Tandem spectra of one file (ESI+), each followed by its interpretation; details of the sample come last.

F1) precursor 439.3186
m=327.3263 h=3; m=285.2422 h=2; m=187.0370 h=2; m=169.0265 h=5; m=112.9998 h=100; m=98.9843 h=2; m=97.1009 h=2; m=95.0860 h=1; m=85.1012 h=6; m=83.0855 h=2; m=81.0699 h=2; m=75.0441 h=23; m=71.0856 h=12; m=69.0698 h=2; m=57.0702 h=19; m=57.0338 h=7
Tentatively mLPA(O-18:0), CCCCCCCCCCCCCCCCCCOCC(O)COP(=O)(O)OC or a related isomer (C22H47O6P, [M+H]+). Class: Glycerophospholipids. Estimated probability 0.70. Elutes at 336 s.
Candidates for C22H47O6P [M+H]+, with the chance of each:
- mLPA(O-18:0), CCCCCCCCCCCCCCCCCCOCC(O)COP(=O)(O)OC 0.70
- not listed 0.30
Peak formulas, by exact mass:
- 169.0265 C4H10O5P+
- 112.9998 CH6O4P+
- 85.1012 C6H13+
- 75.0441 C3H7O2+
- 71.0856 C5H11+
- 57.0702 C4H9+
- 57.0338 C3H5O+

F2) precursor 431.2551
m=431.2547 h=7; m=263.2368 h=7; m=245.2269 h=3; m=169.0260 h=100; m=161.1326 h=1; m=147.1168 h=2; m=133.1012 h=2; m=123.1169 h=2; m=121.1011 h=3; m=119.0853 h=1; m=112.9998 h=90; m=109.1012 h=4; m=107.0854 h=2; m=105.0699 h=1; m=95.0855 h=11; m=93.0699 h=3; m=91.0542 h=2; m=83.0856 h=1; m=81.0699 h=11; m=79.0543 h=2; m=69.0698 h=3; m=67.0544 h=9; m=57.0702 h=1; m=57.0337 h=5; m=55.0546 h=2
Ion formula probably C22H40O6P+. Another ion of the same compound would help confirm this. Estimated probability 0.78. Elutes at 337 s.
Peak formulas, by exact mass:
- 431.2547 C22H40O6P+ precursor
- 263.2368 C18H31O+
- 169.0260 C4H10O5P+
- 112.9998 CH6O4P+
- 109.1012 C8H13+
- 95.0855 C7H11+
- 81.0699 C6H9+
- 67.0544 C5H7+
- 57.0337 C3H5O+

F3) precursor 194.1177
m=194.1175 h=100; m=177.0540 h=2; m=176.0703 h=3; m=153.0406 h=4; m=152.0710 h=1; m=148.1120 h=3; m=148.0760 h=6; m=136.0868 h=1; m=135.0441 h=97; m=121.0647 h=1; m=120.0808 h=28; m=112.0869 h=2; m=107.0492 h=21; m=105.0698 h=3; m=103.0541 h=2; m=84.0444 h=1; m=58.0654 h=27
Tentatively (4-carboxyphenyl)methyl-trimethylazanium, C[N+](C)(C)Cc1ccc(C(=O)O)cc1 or a related isomer (C11H16NO2, [M]+). Estimated probability 0.52. Elutes at 337 s.
Candidates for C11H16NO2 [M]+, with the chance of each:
- (4-carboxyphenyl)methyl-trimethylazanium, C[N+](C)(C)Cc1ccc(C(=O)O)cc1 0.34
- (3-carboxyphenyl)methyl-trimethylazanium, C[N+](C)(C)Cc1cccc(C(=O)O)c1 0.06
- not listed 0.60
Peak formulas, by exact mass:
- 194.1175 C11H16NO2+ precursor
- 148.0760 C9H10NO+ (C2H6O lost)
- 135.0441 C8H7O2+ (C3H9N lost)
- 120.0808 C8H10N+ (C3H6O2 lost)
- 107.0492 C7H7O+ (C4H9NO lost)
- 58.0654 C3H8N+

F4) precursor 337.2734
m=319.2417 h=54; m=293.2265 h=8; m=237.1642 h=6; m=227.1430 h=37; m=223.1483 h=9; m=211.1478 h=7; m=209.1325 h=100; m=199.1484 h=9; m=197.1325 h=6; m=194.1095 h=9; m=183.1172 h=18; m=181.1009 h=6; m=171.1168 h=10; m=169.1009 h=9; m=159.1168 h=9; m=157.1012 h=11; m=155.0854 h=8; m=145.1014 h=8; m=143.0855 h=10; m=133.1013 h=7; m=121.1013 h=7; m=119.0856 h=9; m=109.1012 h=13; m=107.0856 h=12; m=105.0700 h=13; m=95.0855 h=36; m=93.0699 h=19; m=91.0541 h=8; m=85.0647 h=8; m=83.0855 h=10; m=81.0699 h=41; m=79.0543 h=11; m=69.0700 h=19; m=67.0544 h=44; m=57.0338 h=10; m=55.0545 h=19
Ion formula C21H37O3+; adduct and structure open. Estimated probability 0.92. Elutes at 338 s.
Peak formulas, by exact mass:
- 183.1172 C14H15+
- 171.1168 C13H15+
- 169.1009 C13H13+
- 159.1168 C12H15+
- 157.1012 C12H13+
- 155.0854 C12H11+
- 145.1014 C11H13+
- 143.0855 C11H11+
- 133.1013 C10H13+
- 121.1013 C9H13+
- 119.0856 C9H11+
- 109.1012 C8H13+
- 107.0856 C8H11+
- 105.0700 C8H9+
- 95.0855 C7H11+
- 93.0699 C7H9+
- 91.0541 C7H7+
- 85.0647 C5H9O+
- 83.0855 C6H11+
- 81.0699 C6H9+
- 79.0543 C6H7+
- 69.0700 C5H9+
- 67.0544 C5H7+
- 57.0338 C3H5O+
- 55.0545 C4H7+

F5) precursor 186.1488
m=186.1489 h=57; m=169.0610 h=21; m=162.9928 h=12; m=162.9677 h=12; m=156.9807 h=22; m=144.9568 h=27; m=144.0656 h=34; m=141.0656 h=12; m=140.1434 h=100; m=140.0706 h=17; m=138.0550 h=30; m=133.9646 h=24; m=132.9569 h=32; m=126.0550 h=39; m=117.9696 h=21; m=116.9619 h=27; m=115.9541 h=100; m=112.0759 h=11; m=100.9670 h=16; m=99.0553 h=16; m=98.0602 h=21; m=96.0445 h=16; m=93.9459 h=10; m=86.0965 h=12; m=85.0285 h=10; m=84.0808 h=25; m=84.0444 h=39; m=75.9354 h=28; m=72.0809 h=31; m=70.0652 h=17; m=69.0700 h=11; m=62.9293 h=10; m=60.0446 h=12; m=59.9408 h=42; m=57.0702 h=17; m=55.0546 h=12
Ion formula C10H20NO2+; adduct and structure open. A better scan would help confirm this. Some main peaks are unassigned, so the spectrum may be mixed. Elutes at 338 s.

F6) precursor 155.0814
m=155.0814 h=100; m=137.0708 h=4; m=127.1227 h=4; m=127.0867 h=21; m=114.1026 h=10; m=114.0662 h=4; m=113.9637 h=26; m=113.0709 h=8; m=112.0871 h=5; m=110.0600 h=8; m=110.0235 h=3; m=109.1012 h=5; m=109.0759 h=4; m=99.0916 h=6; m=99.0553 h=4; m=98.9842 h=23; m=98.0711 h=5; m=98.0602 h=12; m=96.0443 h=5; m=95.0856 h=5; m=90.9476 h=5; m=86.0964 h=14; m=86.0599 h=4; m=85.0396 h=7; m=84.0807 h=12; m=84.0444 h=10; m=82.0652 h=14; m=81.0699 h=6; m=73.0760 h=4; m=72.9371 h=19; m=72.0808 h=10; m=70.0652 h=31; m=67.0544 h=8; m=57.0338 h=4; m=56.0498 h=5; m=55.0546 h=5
Likely formula C7H10N2O2 ([M+H]+, ion C7H11N2O2+). Estimated probability 0.71. Elutes at 339 s.
Candidates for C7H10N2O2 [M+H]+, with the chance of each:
- Cyclo-prolylglycine, O=C1NCC(=O)N2CCCC12 0.49
- 3-prop-2-enylpiperazine-2,5-dione, C=CCC1NC(=O)CNC1=O 0.03
- not listed 0.48
Peak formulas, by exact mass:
- 155.0814 C7H11N2O2+ precursor
- 137.0708 C7H9N2O+ (H2O lost)
- 127.0867 C6H11N2O+ (CO lost)
- 113.0709 C5H9N2O+ (C2H2O lost)
- 110.0600 C6H8NO+ (CH3NO lost)
- 110.0235 C5H4NO2+ (C2H7N lost)
- 109.0759 C6H9N2+ (CH2O2 lost)
- 99.0916 C5H11N2+ (C2O2 lost)
- 99.0553 C4H7N2O+ (C3H4O lost)
- 98.0602 C5H8NO+ (C2H3NO lost)
- 96.0443 C5H6NO+ (C2H5NO lost)
- 86.0599 C4H8NO+ (C3H3NO lost)
- 85.0396 C3H5N2O+ (C4H6O lost)
- 84.0807 C5H10N+ (C2HNO2 lost)
- 84.0444 C4H6NO+ (C3H5NO lost)
- 82.0652 C5H8N+ (C2H3NO2 lost)
- 81.0699 C6H9+ (CH2N2O2 lost)
- 73.0760 C3H9N2+ (C4H2O2 lost)
- 72.0808 C4H10N+ (C3HNO2 lost)
- 70.0652 C4H8N+ (C3H3NO2 lost)
- 67.0544 C5H7+ (C2H4N2O2 lost)
- 57.0338 C3H5O+ (C4H6N2O lost)
- 56.0498 C3H6N+ (C4H5NO2 lost)
- 55.0546 C4H7+

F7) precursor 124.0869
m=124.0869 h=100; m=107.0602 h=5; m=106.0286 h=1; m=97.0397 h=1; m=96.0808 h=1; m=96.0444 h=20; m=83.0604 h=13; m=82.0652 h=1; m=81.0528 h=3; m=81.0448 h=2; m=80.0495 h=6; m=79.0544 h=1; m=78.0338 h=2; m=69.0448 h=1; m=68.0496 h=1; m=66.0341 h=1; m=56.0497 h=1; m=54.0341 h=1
Ion formula C6H10N3+; adduct and structure open. Estimated probability 1.00. Elutes at 340 s.
Peak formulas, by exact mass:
- 124.0869 C6H10N3+ precursor
- 107.0602 C6H7N2+ (NH3 lost)
- 83.0604 C4H7N2+ (C2H3N lost)
- 82.0652 C5H8N+ (CH2N2 lost)
- 81.0448 C4H5N2+ (C2H5N lost)
- 80.0495 C5H6N+ (CH4N2 lost)
- 78.0338 C5H4N+ (CH6N2 lost)
- 69.0448 C3H5N2+ (C3H5N lost)
- 68.0496 C4H6N+ (C2H4N2 lost)
- 66.0341 C4H4N+ (C2H6N2 lost)

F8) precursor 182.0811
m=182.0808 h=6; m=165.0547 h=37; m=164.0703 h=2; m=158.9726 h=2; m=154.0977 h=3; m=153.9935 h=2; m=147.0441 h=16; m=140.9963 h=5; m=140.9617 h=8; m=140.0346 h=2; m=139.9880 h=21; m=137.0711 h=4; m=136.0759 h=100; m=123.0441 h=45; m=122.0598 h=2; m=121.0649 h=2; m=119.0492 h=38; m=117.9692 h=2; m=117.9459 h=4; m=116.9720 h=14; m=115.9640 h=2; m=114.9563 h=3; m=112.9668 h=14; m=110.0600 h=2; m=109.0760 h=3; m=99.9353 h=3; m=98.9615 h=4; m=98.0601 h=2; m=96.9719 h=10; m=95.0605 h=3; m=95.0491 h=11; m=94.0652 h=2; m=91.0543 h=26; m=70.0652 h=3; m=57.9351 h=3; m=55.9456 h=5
Likely Tyrosine, NC(Cc1ccc(O)cc1)C(=O)O (C9H11NO3, [M+H]+). Class: Carboxylic acids and derivatives. Estimated probability 0.77. Elutes at 341 s.
Candidates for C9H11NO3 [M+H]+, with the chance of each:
- Tyrosine, NC(Cc1ccc(O)cc1)C(=O)O 0.77
- not listed 0.23
Peak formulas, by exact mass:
- 182.0808 C9H12NO3+ precursor
- 165.0547 C9H9O3+ (NH3 lost)
- 147.0441 C9H7O2+ (H2O + NH3 lost)
- 136.0759 C8H10NO+ tyrosine immonium
- 123.0441 C7H7O2+ (C2H5NO lost)
- 119.0492 C8H7O+ (CH5NO2 lost)
- 95.0491 C6H7O+ (C3H5NO2 lost)
- 91.0543 C7H7+ benzyl/tropylium

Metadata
Organism or sample type: Mus musculus
Instrument: Q Exactive
Study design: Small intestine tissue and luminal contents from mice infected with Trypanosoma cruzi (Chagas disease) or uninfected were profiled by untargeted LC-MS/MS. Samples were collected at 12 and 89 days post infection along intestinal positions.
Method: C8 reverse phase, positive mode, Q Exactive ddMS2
Treatment: uninfected control
Time: 12 days post infection
Material: small intestine contents
Study: Mice GIMap Small-Intestine Positive
